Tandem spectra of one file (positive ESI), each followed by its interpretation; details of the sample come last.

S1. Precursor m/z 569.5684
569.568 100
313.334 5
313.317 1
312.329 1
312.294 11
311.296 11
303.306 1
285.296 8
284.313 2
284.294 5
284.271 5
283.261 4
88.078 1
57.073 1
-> The ion is C36H74NO3+. What was isolated is the M+1 isotope of that ion. Observed at 35.9 min.

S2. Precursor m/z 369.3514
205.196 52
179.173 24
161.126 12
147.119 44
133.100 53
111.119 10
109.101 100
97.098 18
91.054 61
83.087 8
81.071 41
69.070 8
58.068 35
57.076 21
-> Ranked ion formulas (unconfirmed): C27H45+ (54% of fragment height). Under C27H45+: peaks explained: 205.196 C15H25+, 133.100 C10H13+, 109.101 C8H13+, 91.054 C7H7+, 81.071 C6H9+, 69.070 C5H9+. Observed at 36.1 min.

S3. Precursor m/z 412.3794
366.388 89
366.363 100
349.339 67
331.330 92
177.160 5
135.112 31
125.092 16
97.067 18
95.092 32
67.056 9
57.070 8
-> Low-mass fragments fit 135.112 C5H15N2O2+, 57.070 C4H9+. Observed at 35.6 min.

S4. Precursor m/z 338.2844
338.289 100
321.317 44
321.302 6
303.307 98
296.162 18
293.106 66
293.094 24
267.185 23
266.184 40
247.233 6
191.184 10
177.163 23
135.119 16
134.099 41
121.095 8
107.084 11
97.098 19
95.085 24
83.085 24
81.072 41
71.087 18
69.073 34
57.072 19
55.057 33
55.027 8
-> Low-mass fragments fit 95.085 C7H11+, 83.085 C6H11+, 71.087 C5H11+. Observed at 35.8 min.

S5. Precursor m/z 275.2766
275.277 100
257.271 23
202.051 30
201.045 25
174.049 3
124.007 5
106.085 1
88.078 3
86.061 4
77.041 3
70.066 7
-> Low-mass fragments fit 70.066 C4H8N+. Observed at 34.9 min.

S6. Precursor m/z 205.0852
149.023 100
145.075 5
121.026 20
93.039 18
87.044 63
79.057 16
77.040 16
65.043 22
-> Ion C12H13O3+, likely [M+H]+ of C12H12O3; structure open. Class: Benzene and substituted derivatives. Observed at 34.9 min.
Fragment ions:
- 87.044: C4H7O2+
- 149.023: C8H5O3+

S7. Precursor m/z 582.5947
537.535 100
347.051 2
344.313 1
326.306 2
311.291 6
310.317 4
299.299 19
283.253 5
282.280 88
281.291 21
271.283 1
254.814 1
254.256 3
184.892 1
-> [M+NH4]+ of C36H72N2O2; probably N-[2-(hexadecanoylamino)ethyl]octadecanamide, CCCCCCCCCCCCCCCCCC(=O)NCCNC(=O)CCCCCCCCCCCCCCC or a near isomer. Observed at 36.0 min.
Structure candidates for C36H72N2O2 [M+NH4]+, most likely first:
- N-[2-(hexadecanoylamino)ethyl]octadecanamide, CCCCCCCCCCCCCCCCCC(=O)NCCNC(=O)CCCCCCCCCCCCCCC 72%
- other 28%
Fragment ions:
- 282.280: C18H36NO+
- 537.535: C34H69N2O2+

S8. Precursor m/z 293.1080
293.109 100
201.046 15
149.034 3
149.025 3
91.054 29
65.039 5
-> Ion C19H18OP+, likely [M+H]+ of C19H17OP; structure open. Observed at 34.9 min.

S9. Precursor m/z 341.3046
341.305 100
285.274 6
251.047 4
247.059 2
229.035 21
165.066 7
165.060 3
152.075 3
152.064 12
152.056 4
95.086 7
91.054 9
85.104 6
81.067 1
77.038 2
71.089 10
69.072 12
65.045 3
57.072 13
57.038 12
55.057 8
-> The ion is C21H41O3+. Observed at 35.4 min.

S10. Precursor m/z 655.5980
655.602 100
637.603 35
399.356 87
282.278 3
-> [M+H]+ of C39H78N2O5; a weak lead is CCCCCCCCCCCCCCCC(=O)N(CCO)CC(O)CN(CCO)C(=O)CCCCCCCCCCCCCCC or something close to it. Observed at 35.0 min.
Structure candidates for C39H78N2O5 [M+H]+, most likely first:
- CCCCCCCCCCCCCCCC(=O)N(CCO)CC(O)CN(CCO)C(=O)CCCCCCCCCCCCCCC 52%
- CCCCCCCCCCCCCCCC(=O)N(CCO)C(C(C)O)N(CCO)C(=O)CCCCCCCCCCCCCCC 12%
- other 36%
Fragment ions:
- 399.356: C23H47N2O3+
- 655.602: precursor

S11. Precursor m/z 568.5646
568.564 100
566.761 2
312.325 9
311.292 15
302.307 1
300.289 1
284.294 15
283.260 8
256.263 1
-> The ion is C36H74NO3+. Observed at 35.9 min.

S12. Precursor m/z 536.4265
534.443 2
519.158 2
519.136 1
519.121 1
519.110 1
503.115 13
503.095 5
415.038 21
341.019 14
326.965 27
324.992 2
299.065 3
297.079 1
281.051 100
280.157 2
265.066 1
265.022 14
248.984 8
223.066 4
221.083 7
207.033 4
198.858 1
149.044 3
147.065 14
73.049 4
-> Reads as siloxane background ion. Observed at 35.9 min.

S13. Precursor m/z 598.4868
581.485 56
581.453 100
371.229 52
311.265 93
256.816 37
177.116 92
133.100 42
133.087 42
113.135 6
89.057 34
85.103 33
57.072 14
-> The ion is C31H68NO9+. This scan alone may not settle the call. Observed at 35.0 min.

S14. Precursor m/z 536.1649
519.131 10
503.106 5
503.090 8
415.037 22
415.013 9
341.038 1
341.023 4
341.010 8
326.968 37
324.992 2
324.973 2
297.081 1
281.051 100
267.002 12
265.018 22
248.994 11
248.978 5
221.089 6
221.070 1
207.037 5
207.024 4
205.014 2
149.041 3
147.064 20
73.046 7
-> Reads as siloxane background ion. Observed at 34.9 min.

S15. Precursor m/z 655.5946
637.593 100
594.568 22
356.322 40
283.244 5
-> Ion C39H79N2O5+, likely [M+H]+ of C39H78N2O5; structure open. Observed at 35.8 min.
Structure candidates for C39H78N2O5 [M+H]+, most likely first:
- CCCCCCCCCCCCCCCC(=O)N(CCO)CC(O)CN(CCO)C(=O)CCCCCCCCCCCCCCC 48%
- CCCCCCCCCCCCCCC(C(=O)NCC(O)CNC(=O)C(CCCCCCCCCCCCCC)C(C)O)C(C)O 5%
- other 47%
Fragment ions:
- 283.244: C21H31+
- 637.593: C39H77N2O4+

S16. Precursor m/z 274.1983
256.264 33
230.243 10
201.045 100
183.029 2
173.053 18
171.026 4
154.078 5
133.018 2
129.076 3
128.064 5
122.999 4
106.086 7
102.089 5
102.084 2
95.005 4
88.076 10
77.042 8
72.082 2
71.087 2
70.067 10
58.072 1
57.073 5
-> Low-mass fragments fit 106.086 C4H12NO2+. Observed at 35.9 min.

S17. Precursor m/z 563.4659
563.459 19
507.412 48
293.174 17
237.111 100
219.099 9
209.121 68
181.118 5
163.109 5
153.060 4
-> Ion C35H63O5+, likely [M+H]+ of C35H62O5; structure open. This scan alone may not settle the call. Observed at 34.9 min.
Fragment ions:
- 237.111: C13H17O4+
- 293.174: C17H25O4+

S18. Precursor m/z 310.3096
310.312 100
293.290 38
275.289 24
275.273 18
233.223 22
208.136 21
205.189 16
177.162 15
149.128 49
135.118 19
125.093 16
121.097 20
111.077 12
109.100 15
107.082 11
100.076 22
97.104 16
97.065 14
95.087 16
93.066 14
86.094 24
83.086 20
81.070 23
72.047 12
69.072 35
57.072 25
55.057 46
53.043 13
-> The ion is C20H40NO+. Much of the strong signal is not assigned to this ion. Observed at 35.1 min.

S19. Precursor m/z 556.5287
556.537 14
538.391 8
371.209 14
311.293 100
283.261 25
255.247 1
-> Ion C34H70NO4+, likely [M+NH4]+ of C34H66O4; structure open. Class: Fatty Acyls. Observed at 35.1 min.
Fragment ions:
- 283.261: C18H35O2+
- 311.293: C20H39O2+
- 556.537: precursor

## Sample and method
Source given for the study: vinegar
Mass spectrometer: Agilent 5977B,  TripleTOF5600
Material: commercial vinegar
Data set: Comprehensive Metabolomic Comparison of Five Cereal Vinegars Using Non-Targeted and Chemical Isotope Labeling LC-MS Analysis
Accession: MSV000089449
